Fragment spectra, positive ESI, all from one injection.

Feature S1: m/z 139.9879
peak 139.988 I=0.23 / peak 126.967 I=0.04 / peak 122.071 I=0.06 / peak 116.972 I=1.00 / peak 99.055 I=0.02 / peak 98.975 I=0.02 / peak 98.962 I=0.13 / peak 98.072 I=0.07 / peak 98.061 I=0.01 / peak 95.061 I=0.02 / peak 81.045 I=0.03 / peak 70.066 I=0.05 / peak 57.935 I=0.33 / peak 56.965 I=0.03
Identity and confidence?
Reads as inorganic or metal-containing ion. Confidence 0.80. Elutes at 2030 s.

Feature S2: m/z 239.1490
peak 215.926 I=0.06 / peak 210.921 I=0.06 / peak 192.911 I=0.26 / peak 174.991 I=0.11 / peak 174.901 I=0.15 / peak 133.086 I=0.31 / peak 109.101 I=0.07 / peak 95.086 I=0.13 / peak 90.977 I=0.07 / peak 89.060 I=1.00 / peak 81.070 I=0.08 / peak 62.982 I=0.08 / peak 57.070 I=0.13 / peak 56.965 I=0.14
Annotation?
[M+H]+ of C10H22O6; a weak lead is pentaethylene glycol, OCCOCCOCCOCCOCCO or something close to it. Confidence 0.68. Elutes at 2030 s.
Candidates for C10H22O6 [M+H]+, with the chance of each: pentaethylene glycol, OCCOCCOCCOCCOCCO: 31%; not listed: 69%
Peak assignments: 133.086 C6H13O3+; 109.101 C8H13+; 95.086 C7H11+; 89.060 C4H9O2+; 81.070 C6H9+; 57.070 C4H9+

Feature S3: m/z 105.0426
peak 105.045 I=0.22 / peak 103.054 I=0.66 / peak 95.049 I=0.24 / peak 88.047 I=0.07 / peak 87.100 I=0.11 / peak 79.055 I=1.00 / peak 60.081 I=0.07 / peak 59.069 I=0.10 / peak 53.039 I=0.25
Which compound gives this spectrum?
No annotation. Elutes at 2030 s.

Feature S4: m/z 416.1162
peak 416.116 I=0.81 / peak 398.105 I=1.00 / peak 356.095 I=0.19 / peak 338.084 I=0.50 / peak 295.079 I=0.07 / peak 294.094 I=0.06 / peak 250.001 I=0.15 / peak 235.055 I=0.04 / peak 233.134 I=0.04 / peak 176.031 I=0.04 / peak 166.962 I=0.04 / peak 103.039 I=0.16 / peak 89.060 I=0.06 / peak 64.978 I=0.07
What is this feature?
Likely formula C15H23NO11 ([M+Na]+, ion C15H23NNaO11+). Confidence 0.74. Elutes at 2031 s.
Candidates for C15H23NO11 [M+Na]+, with the chance of each: CC(=O)NC1C(O)CC(O)(C(=O)O)OC1C(OC(C)=O)C(O)COC(C)=O: 13%; CC(=O)NC1C(O)CC(O)(C(=O)O)OC1C(O)C(COC(C)=O)OC(C)=O: 8%; CC(=O)NC(C(O)CC(=O)C(=O)O)C(O)C(OC(C)=O)C(O)COC(C)=O: 4%; CC(=O)NC1C(OC(C)=O)CC(O)(C(=O)O)OC1C(O)C(O)COC(C)=O (in silico): 3%; not listed: 72%
Peak assignments: 416.116 C15H23NNaO11+ (precursor); 398.105 C15H21NNaO10+; 356.095 C13H19NNaO9+; 338.084 C13H17NNaO8+; 295.079 C12H16NaO7+; 294.094 C12H17NNaO6+; 103.039 C4H7O3+; 89.060 C4H9O2+

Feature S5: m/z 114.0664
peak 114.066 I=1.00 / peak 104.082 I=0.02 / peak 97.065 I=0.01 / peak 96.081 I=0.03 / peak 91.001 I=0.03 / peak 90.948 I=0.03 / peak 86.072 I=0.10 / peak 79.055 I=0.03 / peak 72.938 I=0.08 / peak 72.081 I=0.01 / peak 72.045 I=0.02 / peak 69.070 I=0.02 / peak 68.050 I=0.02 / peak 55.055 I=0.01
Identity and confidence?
[M+H]+ of C4H7N3O; a weak lead is Creatinine, CN1CC(=O)NC1=N or something close to it. Elutes at 2031 s.

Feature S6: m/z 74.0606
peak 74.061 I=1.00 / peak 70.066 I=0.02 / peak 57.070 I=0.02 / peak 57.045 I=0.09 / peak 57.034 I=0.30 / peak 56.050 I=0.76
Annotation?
Tentative composition C3H8NO+. Confidence 0.89. Elutes at 2031 s.
Candidates for C3H7NO [M+H]+, with the chance of each: 2-aminoprop-2-en-1-ol, C=C(N)CO: 15%; N-Methylacetamide, CNC(C)=O: 11%; Propanamide, CCC(N)=O: 9%; 3-aminoprop-2-en-1-ol, NC=CCO: 8%; Aminoacetone, CC(=O)CN: 7%; not listed: 50%
Peak assignments: 74.061 C3H8NO+ (precursor); 57.034 C3H5O+; 56.050 C3H6N+

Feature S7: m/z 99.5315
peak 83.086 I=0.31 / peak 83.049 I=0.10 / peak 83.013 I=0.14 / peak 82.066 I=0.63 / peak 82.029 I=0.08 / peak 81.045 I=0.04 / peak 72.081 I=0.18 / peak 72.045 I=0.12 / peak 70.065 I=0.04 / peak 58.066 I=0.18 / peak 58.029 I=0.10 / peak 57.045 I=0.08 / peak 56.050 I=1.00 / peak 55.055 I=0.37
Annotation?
Not annotated. Elutes at 2032 s.

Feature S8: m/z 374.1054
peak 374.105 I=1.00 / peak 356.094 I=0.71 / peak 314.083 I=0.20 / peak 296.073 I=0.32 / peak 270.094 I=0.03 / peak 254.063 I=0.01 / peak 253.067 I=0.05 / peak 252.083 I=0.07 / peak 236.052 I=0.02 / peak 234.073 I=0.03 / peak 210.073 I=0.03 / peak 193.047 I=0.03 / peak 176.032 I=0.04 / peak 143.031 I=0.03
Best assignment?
Likely formula C13H21NO10 ([M+Na]+, ion C13H21NNaO10+). Elutes at 2033 s.

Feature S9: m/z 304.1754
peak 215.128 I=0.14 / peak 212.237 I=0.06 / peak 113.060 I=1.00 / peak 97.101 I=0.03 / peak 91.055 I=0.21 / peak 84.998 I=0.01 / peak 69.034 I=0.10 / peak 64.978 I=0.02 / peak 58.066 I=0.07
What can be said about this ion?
Likely C=C(C)C(=O)OCCOCCOCCOC(=O)C(=C)C (C14H22O6, [M+NH4]+). Class: Carboxylic acids and derivatives. Confidence 0.75. Elutes at 2034 s.
Candidates for C14H22O6 [M+NH4]+, with the chance of each: C=C(C)C(=O)OCCOCCOCCOC(=O)C(=C)C: 75%; not listed: 25%
Peak assignments: 215.128 C11H19O4+; 113.060 C6H9O2+ (piece *CCOC(=O)C(=C)C); 91.055 C7H7+; 69.034 C4H5O+ (piece *C(=O)C(=C)C)

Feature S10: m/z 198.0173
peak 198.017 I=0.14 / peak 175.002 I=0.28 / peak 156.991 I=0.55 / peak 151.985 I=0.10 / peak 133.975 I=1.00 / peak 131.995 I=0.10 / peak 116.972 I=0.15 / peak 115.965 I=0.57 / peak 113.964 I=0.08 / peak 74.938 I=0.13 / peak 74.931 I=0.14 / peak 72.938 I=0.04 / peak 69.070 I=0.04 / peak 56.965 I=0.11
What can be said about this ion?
Reads as inorganic or metal-containing ion. Confidence 0.80. Elutes at 2038 s.

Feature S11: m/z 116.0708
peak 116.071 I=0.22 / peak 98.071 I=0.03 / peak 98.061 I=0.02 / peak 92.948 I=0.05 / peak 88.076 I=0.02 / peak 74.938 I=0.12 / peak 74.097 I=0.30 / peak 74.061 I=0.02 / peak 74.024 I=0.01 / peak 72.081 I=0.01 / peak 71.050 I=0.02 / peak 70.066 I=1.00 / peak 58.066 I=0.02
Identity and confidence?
Likely Proline, O=C(O)C1CCCN1 (C5H9NO2, [M+H]+). Class: Carboxylic acids and derivatives. Confidence 0.81. Elutes at 2039 s.
Candidates for C5H9NO2 [M+H]+, with the chance of each: Proline, O=C(O)C1CCCN1: 81%; 2-(prop-1-enylamino)acetic acid, CC=CNCC(=O)O: 3%; not listed: 16%
Peak assignments: 116.071 C5H10NO2+ (precursor); 70.066 C4H8N+ pyrrolinium (proline/pyrrolidine immonium)

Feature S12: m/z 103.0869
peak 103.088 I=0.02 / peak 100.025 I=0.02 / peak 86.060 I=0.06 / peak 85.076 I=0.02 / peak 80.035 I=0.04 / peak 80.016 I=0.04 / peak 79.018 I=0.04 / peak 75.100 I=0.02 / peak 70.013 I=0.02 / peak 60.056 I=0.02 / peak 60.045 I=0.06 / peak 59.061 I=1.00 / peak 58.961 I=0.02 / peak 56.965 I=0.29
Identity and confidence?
Tentative composition C4H11N2O+. This spectrum alone may not be enough to confirm it. Confidence 0.60. Elutes at 2040 s.
Peak assignments: 103.088 C4H11N2O+ (precursor); 86.060 C4H8NO+; 60.045 C2H6NO+; 59.061 C2H7N2+

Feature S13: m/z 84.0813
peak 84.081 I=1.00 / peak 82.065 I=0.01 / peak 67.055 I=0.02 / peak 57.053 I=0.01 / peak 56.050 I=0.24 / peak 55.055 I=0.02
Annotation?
Losses from the precursor: C2H4 to 56.050. Small ions: 67.055 C5H7+. Elutes at 2040 s.

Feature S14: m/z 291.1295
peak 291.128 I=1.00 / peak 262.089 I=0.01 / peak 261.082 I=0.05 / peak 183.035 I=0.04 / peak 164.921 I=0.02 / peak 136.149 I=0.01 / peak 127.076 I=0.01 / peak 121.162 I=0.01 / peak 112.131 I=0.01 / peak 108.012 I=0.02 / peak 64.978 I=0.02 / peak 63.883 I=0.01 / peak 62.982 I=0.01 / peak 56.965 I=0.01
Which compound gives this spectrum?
Tentative composition C20H20P+. This spectrum alone may not be enough to confirm it. Elutes at 2040 s.

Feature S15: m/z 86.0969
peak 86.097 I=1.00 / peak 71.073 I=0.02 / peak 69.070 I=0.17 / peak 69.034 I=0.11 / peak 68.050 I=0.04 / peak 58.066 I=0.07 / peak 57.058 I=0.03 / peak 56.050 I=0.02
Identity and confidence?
Losses from the precursor: NH3 to 69.070, C2H4 to 58.066. Elutes at 2042 s.

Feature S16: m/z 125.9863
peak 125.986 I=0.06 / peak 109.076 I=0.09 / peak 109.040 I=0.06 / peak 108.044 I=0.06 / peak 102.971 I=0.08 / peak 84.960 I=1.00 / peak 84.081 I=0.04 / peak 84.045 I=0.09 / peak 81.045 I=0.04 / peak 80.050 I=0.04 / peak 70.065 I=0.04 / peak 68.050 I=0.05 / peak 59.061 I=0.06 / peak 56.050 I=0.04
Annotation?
Reads as calcium adduct ion (CaC3H4NO2+). Confidence 0.65. Elutes at 2043 s.

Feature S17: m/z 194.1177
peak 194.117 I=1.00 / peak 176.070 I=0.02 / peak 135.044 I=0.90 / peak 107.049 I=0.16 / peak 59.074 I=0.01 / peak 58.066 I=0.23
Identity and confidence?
Tentatively (4-carboxyphenyl)methyl-trimethylazanium, C[N+](C)(C)Cc1ccc(C(=O)O)cc1 (C11H16NO2, [M]+). Confidence 0.58. Elutes at 2044 s.
Candidates for C11H16NO2 [M]+, with the chance of each: (4-carboxyphenyl)methyl-trimethylazanium, C[N+](C)(C)Cc1ccc(C(=O)O)cc1: 58%; (3-carboxyphenyl)methyl-trimethylazanium, C[N+](C)(C)Cc1cccc(C(=O)O)c1: 6%; not listed: 36%
Peak assignments: 194.117 C11H16NO2+ (precursor); 135.044 C8H7O2+; 107.049 C7H7O+; 58.066 C3H8N+

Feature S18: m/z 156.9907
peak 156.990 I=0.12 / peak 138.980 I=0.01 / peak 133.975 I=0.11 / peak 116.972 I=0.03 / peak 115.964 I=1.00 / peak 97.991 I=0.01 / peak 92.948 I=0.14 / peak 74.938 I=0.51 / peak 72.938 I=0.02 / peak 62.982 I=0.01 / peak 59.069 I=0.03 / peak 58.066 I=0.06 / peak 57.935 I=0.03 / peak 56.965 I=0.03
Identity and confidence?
Reads as inorganic or metal-containing ion. Confidence 0.80. Elutes at 2045 s.

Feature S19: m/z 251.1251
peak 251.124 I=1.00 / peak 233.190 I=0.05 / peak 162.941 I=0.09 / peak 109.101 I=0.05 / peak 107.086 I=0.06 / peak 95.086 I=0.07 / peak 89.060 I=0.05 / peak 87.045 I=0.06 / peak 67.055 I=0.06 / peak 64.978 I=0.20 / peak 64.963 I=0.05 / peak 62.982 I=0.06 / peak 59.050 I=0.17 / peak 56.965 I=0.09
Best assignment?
Small ions: 109.101 C8H13+, 107.086 C8H11+, 95.086 C7H11+, 89.060 C4H9O2+. Often a marker: 89.060 (polyethylene glycol unit); isomers are possible. Elutes at 2045 s.

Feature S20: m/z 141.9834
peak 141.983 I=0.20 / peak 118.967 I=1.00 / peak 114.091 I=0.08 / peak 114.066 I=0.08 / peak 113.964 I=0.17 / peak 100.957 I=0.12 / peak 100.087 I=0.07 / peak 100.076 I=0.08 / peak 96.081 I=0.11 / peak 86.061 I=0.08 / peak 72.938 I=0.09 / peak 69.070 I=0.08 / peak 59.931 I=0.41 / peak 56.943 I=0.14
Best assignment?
Unknown. Elutes at 2046 s.

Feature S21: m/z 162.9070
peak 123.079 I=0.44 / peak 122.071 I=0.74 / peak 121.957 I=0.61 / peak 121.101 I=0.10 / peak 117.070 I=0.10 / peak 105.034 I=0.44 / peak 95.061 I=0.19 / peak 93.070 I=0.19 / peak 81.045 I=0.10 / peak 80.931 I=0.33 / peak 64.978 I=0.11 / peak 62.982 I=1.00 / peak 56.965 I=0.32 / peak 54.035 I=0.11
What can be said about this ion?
Unassigned. Elutes at 2046 s.

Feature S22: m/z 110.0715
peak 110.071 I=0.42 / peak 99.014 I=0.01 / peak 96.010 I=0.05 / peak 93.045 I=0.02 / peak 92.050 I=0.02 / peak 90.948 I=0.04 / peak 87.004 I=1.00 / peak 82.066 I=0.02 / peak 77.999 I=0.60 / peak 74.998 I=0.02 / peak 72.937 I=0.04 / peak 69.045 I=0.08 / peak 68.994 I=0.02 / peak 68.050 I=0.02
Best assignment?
Likely formula C5H7N3 ([M+H]+, ion C5H8N3+). Some main peaks are unassigned, so the spectrum may be mixed. Elutes at 2047 s.

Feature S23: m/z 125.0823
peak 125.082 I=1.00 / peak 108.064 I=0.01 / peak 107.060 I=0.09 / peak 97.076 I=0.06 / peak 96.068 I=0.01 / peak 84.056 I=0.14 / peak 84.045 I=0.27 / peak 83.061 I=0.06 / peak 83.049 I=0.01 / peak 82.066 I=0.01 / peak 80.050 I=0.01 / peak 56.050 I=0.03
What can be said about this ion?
Small ions: 97.076 C5H9N2+, 84.056 C3H6N3+, 84.045 C4H6NO+, 83.061 C4H7N2+. Often a marker: 84.045 (glutamate or glutamine fragment); isomers are possible. Elutes at 2048 s.

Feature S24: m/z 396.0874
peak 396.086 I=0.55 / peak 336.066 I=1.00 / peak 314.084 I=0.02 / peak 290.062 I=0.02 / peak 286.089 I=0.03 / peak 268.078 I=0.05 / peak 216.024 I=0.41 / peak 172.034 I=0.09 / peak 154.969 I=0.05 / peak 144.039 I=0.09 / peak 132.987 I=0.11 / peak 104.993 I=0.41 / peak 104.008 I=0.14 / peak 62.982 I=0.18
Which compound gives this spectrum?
Losses from the precursor: C2H4O2 to 336.066, C6H12O6 to 216.024. Elutes at 2048 s.

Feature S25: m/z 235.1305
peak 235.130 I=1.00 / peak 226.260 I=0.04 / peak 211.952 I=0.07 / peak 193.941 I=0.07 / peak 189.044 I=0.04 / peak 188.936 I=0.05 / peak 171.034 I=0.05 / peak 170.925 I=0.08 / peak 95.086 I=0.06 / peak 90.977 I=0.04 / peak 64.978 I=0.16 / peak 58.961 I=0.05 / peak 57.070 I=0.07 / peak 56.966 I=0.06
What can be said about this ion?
Small ions: 95.086 C7H11+. Elutes at 2048 s.

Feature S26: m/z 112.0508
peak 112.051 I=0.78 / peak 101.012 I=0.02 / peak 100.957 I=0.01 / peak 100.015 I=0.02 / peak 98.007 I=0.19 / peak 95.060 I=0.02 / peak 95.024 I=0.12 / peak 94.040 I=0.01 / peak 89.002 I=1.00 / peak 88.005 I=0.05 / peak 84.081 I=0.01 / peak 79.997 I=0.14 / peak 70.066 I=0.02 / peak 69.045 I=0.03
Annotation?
Tentative composition C4H6N3O+. Some main peaks are unassigned, so the spectrum may be mixed. Elutes at 2050 s.

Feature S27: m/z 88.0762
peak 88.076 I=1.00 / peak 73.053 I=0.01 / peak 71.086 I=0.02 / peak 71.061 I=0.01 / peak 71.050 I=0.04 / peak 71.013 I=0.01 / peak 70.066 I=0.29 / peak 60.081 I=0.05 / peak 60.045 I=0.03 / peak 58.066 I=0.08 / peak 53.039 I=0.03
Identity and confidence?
Likely formula C4H9NO ([M+H]+, ion C4H10NO+). Confidence 0.82. Elutes at 2050 s.
Candidates for C4H9NO [M+H]+, with the chance of each: 2-methylazetidin-2-ol, CC1(O)CCN1: 7%; 3-aminobut-3-en-2-ol, C=C(N)C(C)O: 5%; 1-imino-2-methylpropan-2-ol, CC(C)(O)C=N: 3%; not listed: 85%
Peak assignments: 88.076 C4H10NO+ (precursor); 71.050 C4H7O+; 70.066 C4H8N+; 60.081 C3H10N+; 60.045 C2H6NO+; 58.066 C3H8N+; 53.039 C4H5+

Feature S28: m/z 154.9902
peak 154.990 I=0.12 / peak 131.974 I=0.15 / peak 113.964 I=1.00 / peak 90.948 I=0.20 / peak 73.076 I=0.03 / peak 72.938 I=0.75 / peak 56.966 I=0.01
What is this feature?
Reads as inorganic or metal-containing ion. Confidence 0.80. Elutes at 2056 s.

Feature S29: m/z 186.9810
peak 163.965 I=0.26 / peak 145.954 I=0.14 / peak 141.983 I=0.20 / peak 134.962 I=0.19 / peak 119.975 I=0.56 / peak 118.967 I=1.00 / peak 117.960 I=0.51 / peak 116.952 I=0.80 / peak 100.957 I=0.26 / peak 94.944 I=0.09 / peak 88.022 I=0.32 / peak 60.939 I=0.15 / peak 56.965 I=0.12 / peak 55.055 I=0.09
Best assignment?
Reads as inorganic or metal-containing ion. Confidence 0.80. Elutes at 2058 s.

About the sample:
Mass spectrometer: Q Exactive Plus
Run details: run type: blank
Project: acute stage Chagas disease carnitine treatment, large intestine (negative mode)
Keywords: Chagas disease, acute stage, Trypanosoma cruzi, carnitine, benznidazole
